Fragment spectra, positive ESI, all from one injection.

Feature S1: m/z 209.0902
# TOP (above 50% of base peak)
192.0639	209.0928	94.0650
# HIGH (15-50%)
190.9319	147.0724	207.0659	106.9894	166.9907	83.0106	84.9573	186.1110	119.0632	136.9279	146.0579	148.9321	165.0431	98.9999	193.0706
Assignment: Precursor loses NH3 to 192.0639. Fragments with one fitting formula: 94.0650 C6H8N+. No confident formula. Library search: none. tR 41 s.

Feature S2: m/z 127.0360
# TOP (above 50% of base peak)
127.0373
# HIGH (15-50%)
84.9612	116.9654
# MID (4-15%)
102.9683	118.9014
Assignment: Ion formula probably C4H8NaO3+. A better scan would help confirm this. tR 30 s.

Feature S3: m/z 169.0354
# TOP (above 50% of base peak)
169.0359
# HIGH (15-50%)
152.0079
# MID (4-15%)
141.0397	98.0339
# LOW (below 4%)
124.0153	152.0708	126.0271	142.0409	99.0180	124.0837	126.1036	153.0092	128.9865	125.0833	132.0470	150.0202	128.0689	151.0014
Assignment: Likely Uric acid, O=c1[nH]c(=O)c2[nH]c(O)nc2[nH]1 (C5H4N4O3, [M+H]+). Confidence 0.71. tR 20 s.
Ranked candidates for C5H4N4O3 [M+H]+: 0.71 Uric acid, O=c1[nH]c(=O)c2[nH]c(O)nc2[nH]1; 0.03 2,4-dihydro-1H-pyrazolo[4,3-d]pyrimidine-3,5,7-trione, O=c1[nH]c(=O)c2[nH][nH]c(=O)c2[nH]1; 0.26 something else
Annotated peaks: m/z 98.0339 C3H4N3O+ (C2HNO2 lost); m/z 99.0180 C3H3N2O2+ (C2H2N2O lost); m/z 141.0397 C4H5N4O2+ (CO lost); m/z 169.0359 C5H5N4O3+ (precursor)

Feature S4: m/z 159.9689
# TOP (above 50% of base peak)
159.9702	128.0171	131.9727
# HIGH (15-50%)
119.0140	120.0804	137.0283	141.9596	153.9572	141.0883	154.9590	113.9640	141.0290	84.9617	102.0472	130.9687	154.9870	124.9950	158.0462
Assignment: Ion formula probably C4H2NO4S+. A better scan would help confirm this. Some main peaks are unassigned, so the spectrum may be mixed. tR 26 s.

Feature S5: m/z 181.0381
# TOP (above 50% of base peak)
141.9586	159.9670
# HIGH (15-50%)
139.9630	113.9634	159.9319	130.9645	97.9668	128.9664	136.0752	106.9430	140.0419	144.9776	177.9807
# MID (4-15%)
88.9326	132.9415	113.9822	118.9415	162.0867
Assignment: Likely inorganic or metal-containing ion. Confidence 0.65. tR 52 s.

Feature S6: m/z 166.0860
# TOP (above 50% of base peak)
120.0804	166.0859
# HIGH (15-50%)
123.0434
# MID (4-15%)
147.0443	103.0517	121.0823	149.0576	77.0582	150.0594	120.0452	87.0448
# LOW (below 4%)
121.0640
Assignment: [M+H]+ of C9H11NO2; best candidate, uncertain: Phenylalanine, NC(Cc1ccccc1)C(=O)O. A better scan would help confirm this. Confidence 0.60. tR 24 s.
Ranked candidates for C9H11NO2 [M+H]+: 0.60 Phenylalanine, NC(Cc1ccccc1)C(=O)O; 0.40 something else
Annotated peaks: m/z 120.0804 C8H10N+ (CH2O2 lost); m/z 123.0434 C7H7O2+ (C2H5N lost); m/z 166.0859 C9H12NO2+ (precursor)

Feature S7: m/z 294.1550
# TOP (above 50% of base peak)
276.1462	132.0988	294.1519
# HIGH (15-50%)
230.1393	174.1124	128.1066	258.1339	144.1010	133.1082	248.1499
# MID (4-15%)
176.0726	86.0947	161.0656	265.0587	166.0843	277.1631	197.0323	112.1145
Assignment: Ion formula C12H24NO7+; adduct and structure open. tR 29 s.

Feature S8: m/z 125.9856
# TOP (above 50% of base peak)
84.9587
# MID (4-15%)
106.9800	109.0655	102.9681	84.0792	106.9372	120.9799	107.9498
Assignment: Reads as calcium adduct ion (CaC3H4NO2+). Confidence 0.65. tR 37 s.

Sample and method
Sample origin: Homo sapiens
Instrument: maXis 4G
Preparation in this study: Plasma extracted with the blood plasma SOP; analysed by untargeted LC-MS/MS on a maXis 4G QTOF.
Clinical group: liver cirrhosis
Material: blood plasma
Project: Nobel twin study blood plasma
Accession: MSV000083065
